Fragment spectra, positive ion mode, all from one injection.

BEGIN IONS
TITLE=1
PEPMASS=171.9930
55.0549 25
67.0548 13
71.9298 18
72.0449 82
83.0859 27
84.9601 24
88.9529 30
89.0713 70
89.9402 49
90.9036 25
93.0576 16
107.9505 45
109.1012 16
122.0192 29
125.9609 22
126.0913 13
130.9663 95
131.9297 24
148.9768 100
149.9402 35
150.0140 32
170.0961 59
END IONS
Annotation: Likely iron adduct ion: FeC4H8N2O2+. A better scan would help confirm this. Elutes at 426 s.

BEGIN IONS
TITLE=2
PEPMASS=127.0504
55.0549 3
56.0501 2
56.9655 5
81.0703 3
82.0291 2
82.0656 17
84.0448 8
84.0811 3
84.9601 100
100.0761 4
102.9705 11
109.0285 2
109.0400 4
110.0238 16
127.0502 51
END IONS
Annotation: C5H7N2O2+; most likely C5H6N2O2 as [M+H]+. No structure assigned. Much of the strong signal is not assigned to this ion. Elutes at 426 s.

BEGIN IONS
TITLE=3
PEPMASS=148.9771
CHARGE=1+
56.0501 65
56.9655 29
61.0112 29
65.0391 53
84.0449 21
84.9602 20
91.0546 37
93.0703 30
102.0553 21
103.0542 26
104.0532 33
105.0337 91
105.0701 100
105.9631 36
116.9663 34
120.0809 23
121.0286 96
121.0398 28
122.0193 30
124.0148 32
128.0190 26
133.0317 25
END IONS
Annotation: Reads as inorganic or metal-containing ion. A better scan would help confirm this. Elutes at 427 s.

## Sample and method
MS platform: Q Exactive Plus
Study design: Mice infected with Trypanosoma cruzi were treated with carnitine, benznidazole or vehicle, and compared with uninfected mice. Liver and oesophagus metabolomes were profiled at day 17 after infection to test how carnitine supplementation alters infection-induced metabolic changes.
Run type: pooled QC
Method: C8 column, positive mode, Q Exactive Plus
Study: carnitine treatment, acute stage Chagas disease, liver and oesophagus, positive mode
